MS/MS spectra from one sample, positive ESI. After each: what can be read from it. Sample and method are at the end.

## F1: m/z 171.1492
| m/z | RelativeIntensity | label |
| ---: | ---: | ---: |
| 171.1491 | 100 | precursor |
| 147.0485 | 3 |  |
| 89.0709 | 84 | C3H9N2O+ |
| 83.0863 | 22 | C6H11+ |
| 72.0447 | 48 | C3H6NO+ |
| 69.0706 | 5 | C5H9+ |
| 55.0550 | 8 | C4H7+ |
Ion C9H19N2O+, likely [M+H]+ of C9H18N2O; structure open. Estimated probability 0.90. Retention 3 s.
Ranked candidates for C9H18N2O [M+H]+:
- 3-Cyclohexyl-1,1-dimethylurea, CN(C)C(=O)NC1CCCCC1 (0.17)
- not listed (0.83)

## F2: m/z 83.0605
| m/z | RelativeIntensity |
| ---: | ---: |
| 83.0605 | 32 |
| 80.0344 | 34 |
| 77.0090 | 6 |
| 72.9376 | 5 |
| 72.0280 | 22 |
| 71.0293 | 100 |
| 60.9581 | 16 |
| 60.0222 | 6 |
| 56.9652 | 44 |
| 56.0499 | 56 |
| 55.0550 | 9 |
The ion is C4H7N2+. A better scan would help confirm this. Much of the strong signal is not assigned to this ion. Retention 12 s.

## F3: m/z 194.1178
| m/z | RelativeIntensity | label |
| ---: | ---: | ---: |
| 194.1178 | 100 | precursor |
| 188.9271 | 3 |  |
| 172.9799 | 4 |  |
| 172.9544 | 4 |  |
| 170.9752 | 4 |  |
| 167.9740 | 3 |  |
| 149.9612 | 7 |  |
| 136.0478 | 8 |  |
| 135.0442 | 65 | C8H7O2+ |
| 119.9522 | 3 |  |
| 107.0502 | 3 | C7H7O+ |
| 58.0656 | 21 | C3H8N+ |
Best ion formula, uncertain: C11H16NO2+. Estimated probability 0.66. Retention 15 s.
Ranked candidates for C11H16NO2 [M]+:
- (3-carboxyphenyl)methyl-trimethylazanium, C[N+](C)(C)Cc1cccc(C(=O)O)c1 (0.28)
- (4-carboxyphenyl)methyl-trimethylazanium, C[N+](C)(C)Cc1ccc(C(=O)O)cc1 (0.05)
- not listed (0.67)

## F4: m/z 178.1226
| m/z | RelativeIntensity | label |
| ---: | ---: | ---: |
| 178.1226 | 100 | precursor |
| 174.9849 | 8 |  |
| 172.9526 | 7 |  |
| 155.9749 | 10 |  |
| 149.9868 | 3 |  |
| 131.9743 | 5 |  |
| 120.0525 | 6 |  |
| 119.0492 | 55 | C8H7O+ |
| 91.0541 | 13 | C7H7+ |
| 88.0215 | 5 |  |
| 58.0655 | 21 | C3H8N+ |
The ion is C11H16NO+. A better scan would help confirm this. Estimated probability 0.97. Retention 15 s.
Ranked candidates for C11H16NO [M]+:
- (2-formylphenyl)methyl-trimethylazanium, C[N+](C)(C)Cc1ccccc1C=O (0.25)
- (3-formylphenyl)methyl-trimethylazanium, C[N+](C)(C)Cc1cccc(C=O)c1 (0.20)
- trimethyl(phenacyl)azanium, C[N+](C)(C)CC(=O)c1ccccc1 (0.09)
- not listed (0.46)

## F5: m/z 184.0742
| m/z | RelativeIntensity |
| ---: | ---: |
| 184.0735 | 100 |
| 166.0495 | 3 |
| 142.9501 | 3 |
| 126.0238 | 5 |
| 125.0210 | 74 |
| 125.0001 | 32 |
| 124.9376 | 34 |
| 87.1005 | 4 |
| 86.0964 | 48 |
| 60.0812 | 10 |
Best ion formula, uncertain: C5H15NO4P+. Retention 20 s.

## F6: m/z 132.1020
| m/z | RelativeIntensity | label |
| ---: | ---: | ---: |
| 90.0549 | 32 | C3H8NO2+ |
| 87.0997 | 7 |  |
| 86.0965 | 100 | C5H12N+ |
| 74.0239 | 6 | C2H4NO2+ |
Tentatively Leucine, CC(C)CC(N)C(=O)O or a related isomer (C6H13NO2, [M+H]+). Estimated probability 0.55. Retention 24 s.
Ranked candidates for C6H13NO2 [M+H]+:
- Leucine, CC(C)CC(N)C(=O)O (0.55)
- Isoleucine, CCC(C)C(N)C(=O)O (0.06)
- not listed (0.39)

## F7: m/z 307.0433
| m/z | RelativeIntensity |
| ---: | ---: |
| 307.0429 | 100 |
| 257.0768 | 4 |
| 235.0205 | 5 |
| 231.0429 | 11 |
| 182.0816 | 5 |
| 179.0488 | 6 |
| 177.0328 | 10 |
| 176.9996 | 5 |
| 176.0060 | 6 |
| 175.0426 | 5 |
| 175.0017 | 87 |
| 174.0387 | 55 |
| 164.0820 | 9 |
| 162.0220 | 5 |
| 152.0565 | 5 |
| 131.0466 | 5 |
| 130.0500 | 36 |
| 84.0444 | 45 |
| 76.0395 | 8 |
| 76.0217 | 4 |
Likely inorganic or metal-containing ion. A better scan would help confirm this. Estimated probability 0.76. Retention 29 s.

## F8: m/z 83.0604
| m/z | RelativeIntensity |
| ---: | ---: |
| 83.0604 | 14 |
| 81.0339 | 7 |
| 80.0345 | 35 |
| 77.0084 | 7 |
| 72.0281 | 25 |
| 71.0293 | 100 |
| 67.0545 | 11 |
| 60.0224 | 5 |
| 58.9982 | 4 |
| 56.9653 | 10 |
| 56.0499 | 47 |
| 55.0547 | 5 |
Best ion formula, uncertain: C4H7N2+. The call may need more than this one scan. Much of the strong signal is not assigned to this ion. Retention 32 s.

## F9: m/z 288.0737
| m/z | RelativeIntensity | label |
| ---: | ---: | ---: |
| 271.0708 | 5 |  |
| 270.0634 | 34 | C8H16NO7S+ |
| 253.0605 | 6 |  |
| 252.0531 | 31 | C8H14NO6S+ |
| 234.0462 | 7 |  |
| 204.0332 | 10 | C7H10NO4S+ |
| 199.9925 | 6 |  |
| 192.0348 | 6 |  |
| 181.9820 | 5 |  |
| 169.9859 | 30 |  |
| 168.0323 | 36 | C4H10NO4S+ |
| 164.0082 | 13 |  |
| 162.9783 | 4 |  |
| 138.0220 | 28 | C3H8NO3S+ |
| 127.0405 | 4 |  |
| 126.0220 | 100 | C2H8NO3S+ |
| 120.9661 | 9 |  |
| 108.0124 | 7 | C2H6NO2S+ |
| 97.0284 | 21 | C5H5O2+ |
| 85.0284 | 15 | C4H5O2+ |
Ion C8H18NO8S+, likely [M+H]+ of C8H17NO8S; structure open. A better scan would help confirm this. Estimated probability 0.90. Retention 37 s.
Ranked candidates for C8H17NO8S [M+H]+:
- O=C(CNCCS(=O)(=O)O)C(O)C(O)C(O)CO (0.19)
- O=CC(NCCS(=O)(=O)O)C(O)C(O)C(O)CO (in silico) (0.10)
- not listed (0.71)

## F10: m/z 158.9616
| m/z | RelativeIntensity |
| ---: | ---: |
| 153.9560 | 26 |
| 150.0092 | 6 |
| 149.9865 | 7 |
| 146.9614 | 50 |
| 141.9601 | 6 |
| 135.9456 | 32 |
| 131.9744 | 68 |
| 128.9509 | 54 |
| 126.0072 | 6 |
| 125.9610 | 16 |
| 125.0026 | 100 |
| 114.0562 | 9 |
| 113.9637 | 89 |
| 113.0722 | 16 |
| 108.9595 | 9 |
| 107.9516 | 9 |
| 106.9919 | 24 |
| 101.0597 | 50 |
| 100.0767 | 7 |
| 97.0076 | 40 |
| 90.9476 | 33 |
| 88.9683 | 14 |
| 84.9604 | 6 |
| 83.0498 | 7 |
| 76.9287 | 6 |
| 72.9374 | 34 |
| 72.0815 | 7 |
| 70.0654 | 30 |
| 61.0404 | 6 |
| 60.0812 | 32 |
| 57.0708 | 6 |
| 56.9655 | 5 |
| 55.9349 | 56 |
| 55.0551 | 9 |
Likely inorganic or metal-containing ion. Estimated probability 0.80. Retention 43 s.

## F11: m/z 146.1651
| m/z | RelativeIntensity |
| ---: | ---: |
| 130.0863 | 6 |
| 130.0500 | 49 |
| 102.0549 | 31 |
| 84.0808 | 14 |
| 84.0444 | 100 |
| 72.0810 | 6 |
The ion is C7H20N3+. Much of the strong signal is not assigned to this ion. Retention 43 s.

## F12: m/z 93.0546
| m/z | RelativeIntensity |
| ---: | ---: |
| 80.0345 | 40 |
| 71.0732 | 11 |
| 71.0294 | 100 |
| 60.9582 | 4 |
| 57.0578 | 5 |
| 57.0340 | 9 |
The ion is C3H9O3+. Much of the strong signal is not assigned to this ion. Retention 44 s.

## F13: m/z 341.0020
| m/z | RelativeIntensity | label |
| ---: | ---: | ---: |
| 322.9916 | 30 | C6H13O11P2+ |
| 304.9848 | 6 |  |
| 243.0277 | 4 | C6H12O8P+ |
| 239.9625 | 32 |  |
| 225.0180 | 4 |  |
| 207.0083 | 60 |  |
| 193.9839 | 6 |  |
| 188.9968 | 4 |  |
| 185.9616 | 6 |  |
| 169.9871 | 4 |  |
| 128.0434 | 6 |  |
| 127.0391 | 100 | C6H7O3+ |
| 109.0284 | 68 | C6H5O2+ |
| 104.1078 | 15 |  |
| 98.9841 | 39 | H4O4P+ |
| 97.0291 | 5 | C5H5O2+ |
| 81.0340 | 5 | C5H5O+ |
Ion C6H15O12P2+, likely [M+H]+ of C6H14O12P2; structure open. Estimated probability 0.87. Retention 46 s.
Ranked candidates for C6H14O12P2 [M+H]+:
- 1,6-di-O-phosphono-fructose, O=C(COP(=O)(O)O)C(O)C(O)C(O)COP(=O)(O)O (0.14)
- O=P(O)(O)OCC1OC(O)C(O)C(OP(=O)(O)O)C1O (0.13)
- Fosfructose, O=P(O)(O)OCC1OC(O)(COP(=O)(O)O)C(O)C1O (0.06)
- O=C(C(CO)OP(=O)(O)O)C(O)C(O)COP(=O)(O)O (0.04)
- Glucose-1,6-diphosphate, O=P(O)(O)OCC1OC(OP(=O)(O)O)C(O)C(O)C1O (0.04)
- not listed (0.59)

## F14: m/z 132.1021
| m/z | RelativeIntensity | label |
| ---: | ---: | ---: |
| 90.0549 | 51 | C3H8NO2+ |
| 88.0393 | 18 | C3H6NO2+ |
| 87.0997 | 6 |  |
| 86.0964 | 100 | C5H12N+ |
| 74.0238 | 26 | C2H4NO2+ |
Tentatively Leucine, CC(C)CC(N)C(=O)O or a related isomer (C6H13NO2, [M+H]+). Estimated probability 0.56. Retention 51 s.
Ranked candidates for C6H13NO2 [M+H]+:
- Leucine, CC(C)CC(N)C(=O)O (0.56)
- Isoleucine, CCC(C)C(N)C(=O)O (0.06)
- not listed (0.38)

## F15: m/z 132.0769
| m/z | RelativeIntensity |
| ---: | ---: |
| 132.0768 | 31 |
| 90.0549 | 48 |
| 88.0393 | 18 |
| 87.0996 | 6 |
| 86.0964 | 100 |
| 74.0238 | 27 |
The ion is C4H10N3O2+. Retention 51 s.

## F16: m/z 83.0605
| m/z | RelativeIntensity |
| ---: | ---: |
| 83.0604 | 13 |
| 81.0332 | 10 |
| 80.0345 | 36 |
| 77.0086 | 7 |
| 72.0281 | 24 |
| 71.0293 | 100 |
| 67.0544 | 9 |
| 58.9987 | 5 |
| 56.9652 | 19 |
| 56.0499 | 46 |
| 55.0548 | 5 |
Best ion formula, uncertain: C4H7N2+. The call may need more than this one scan. Much of the strong signal is not assigned to this ion. Retention 52 s.

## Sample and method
Organism or sample type: Mus musculus
Acquired on: Q-Exactive
Study design: Lung tissue from male LDLR knockout mice on a high-fat diet was extracted for small molecules. Mice were exposed to intermittent hypoxia/hypercapnia (IHH) in a chamber or kept in air on the counter, for 4, 6 or 8 weeks.
Preparation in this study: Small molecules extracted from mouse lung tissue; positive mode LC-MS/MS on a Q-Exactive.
Setting: In chamber
Treatment: intermittent hypoxia/hypercapnia (IHH)
Medium: high-fat diet
Material: lung tissue
Genotype: LDLR knockout
Time: 4 weeks
Latitude and longitude as deposited: 32.84 N, 117.26 W
Method: positive mode LC-MS/MS, Q-Exactive
Data set: Mouse Lung Tissue Extract
Accession: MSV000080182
